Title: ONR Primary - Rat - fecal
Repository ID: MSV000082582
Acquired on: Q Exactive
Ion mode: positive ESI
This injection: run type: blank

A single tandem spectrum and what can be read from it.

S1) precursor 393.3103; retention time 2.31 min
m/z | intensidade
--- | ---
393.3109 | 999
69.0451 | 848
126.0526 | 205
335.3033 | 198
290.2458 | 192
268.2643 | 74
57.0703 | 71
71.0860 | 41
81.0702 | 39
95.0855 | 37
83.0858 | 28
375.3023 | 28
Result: Formula candidates: C23H41N2O3+ (60% of fragment height). If right, neutral C23H40N2O3, [M+H]+. Assuming C23H41N2O3+: peaks explained: 268.2643 C17H34NO+, 95.0855 C7H11+, 81.0702 C6H9+, 71.0860 C5H11+, 69.0451 C3H5N2+, 57.0703 C4H9+.
